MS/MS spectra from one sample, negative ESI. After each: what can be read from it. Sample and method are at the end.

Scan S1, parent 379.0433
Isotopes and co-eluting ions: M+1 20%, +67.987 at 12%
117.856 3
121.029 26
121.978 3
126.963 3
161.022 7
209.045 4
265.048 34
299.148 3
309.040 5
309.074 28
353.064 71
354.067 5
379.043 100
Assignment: The ion is C18H12NaO8-. This ion alone may not settle the call. RT = 677 s Energy setting: 30.

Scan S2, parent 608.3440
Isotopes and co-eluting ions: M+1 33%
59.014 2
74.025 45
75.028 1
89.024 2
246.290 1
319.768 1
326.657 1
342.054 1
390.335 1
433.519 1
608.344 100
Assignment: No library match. Tentative formulas, best first: C32H50NO10-, score 0.66. If right, neutral C32H51NO10, [M-H]-. Under C32H50NO10-: peaks explained: 89.024 C3H5O3-, 74.025 C2H4NO2-. RT = 679 s Energy setting: 30.

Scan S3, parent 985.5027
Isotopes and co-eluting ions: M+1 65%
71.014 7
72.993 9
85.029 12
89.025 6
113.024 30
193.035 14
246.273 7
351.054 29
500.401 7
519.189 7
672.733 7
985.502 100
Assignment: Ion formula probably C49H77O20-. (p = 0.72). RT = 685 s Energy setting: 30.
Annotated peaks: 985.502 C49H77O20- precursor | 519.189 C26H31O11- | 500.401 C36H52O-• | 193.035 C6H9O7- | 113.024 C5H5O3- | 89.025 C3H5O3- | 85.029 C4H5O2- | 72.993 C2HO3- | 71.014 C3H3O2-
Ranked candidates: CC1OC(OC2C(O)C(C(=O)O)OC(OC3CCC4(C)C(CCC5(C)C4CC=C(C4CC(C)(C)CCC4(C(=O)O)C(C)O)C5(C)C)C3(C)C=O)C2OC2OC(CO)C(O)C(O)C2O)C(O)C(O)C1O as [M-H]- (12%) | Quinoside D, CC1(C)CCC2(C(=O)OC3OC(CO)C(O)C(O)C3O)CCC3(C)C(=CCC4C5(C)CCC(OC6OC(C(=O)O)C(O)C(OC7OCC(O)C(O)C7O)C6O)C(C)(C)C5CCC43C)C2C1 as [M+CH3COO]- (5%) | none of these (83%)

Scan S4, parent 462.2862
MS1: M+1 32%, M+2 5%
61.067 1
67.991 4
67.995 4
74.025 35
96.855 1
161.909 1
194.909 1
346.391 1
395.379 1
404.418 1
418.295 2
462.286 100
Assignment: Ion formula probably C26H40NO6-. Likely class: Steroids and steroid derivatives. (p = 0.68). RT = 687 s Energy setting: 30.
Annotated peaks: 462.286 C26H40NO6- precursor | 418.295 C25H40NO4- loss of CO2 | 74.025 C2H4NO2- | 67.991 C3O2-•
Ranked candidates for C26H41NO6 [M-H]-: 7-oxo-glycodeoxycholate, CC(CCC(=O)NCC(=O)O)C1CCC2C3C(=O)CC4CC(O)CCC4(C)C3CC(O)C12C (22%) | CC(CCC(=O)NCC(=O)O)C1CCC2C3C(O)CC4CC(=O)CCC4(C)C3CC(O)C12C (in silico) (3%) | CC(CCC(=O)NCC(=O)O)C1CCC2C3C(O)CC4CC(O)CCC4(C)C3CC(=O)C12C (in silico) (3%) | none of these (72%)

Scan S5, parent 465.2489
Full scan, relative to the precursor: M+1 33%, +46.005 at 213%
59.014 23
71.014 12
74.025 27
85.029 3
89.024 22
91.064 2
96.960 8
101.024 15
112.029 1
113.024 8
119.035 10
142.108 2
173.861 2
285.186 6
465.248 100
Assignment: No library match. No confident formula. Losses from the precursor: C6H12O6 to 285.186. Small ions: 113.024 C5H5O3-, 101.024 C4H5O3-, 89.024 C3H5O3-, 85.029 C4H5O2-, 74.025 C2H4NO2-, 71.014 C3H3O2-, 59.014 C2H3O2-. Possible markers: 113.024 (hexuronic acid or hexose fragment), 89.024 (lactate), 74.025 (glycinate). RT = 690 s Energy setting: 30.

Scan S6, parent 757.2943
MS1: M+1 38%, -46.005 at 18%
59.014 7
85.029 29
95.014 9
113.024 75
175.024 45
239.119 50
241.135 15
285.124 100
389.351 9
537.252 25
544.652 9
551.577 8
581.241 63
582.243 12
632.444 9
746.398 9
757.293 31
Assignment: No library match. Tentative formulas, best first: C36H45N4O14-, score 0.15. Small ions: 113.024 C5H5O3-, 95.014 C5H3O2-, 85.029 C4H5O2-, 59.014 C2H3O2-. Possible markers: 113.024 (hexuronic acid or hexose fragment). RT = 690 s Energy setting: 30.

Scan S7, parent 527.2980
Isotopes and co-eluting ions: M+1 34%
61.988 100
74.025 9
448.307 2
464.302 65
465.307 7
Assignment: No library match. Tentative formulas, best first: C26H43N2O9-, score 0.71. Small ions: 74.025 C2H4NO2-. RT = 693 s Energy setting: 30.

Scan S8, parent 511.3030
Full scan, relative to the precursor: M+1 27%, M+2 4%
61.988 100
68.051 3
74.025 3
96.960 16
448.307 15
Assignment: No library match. Tentative formulas, best first: C26H43N2O8-, score 0.63. RT = 694 s Energy setting: 30.

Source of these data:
Acquired on: Thermo Scientific Q Exactive Plus
Accession: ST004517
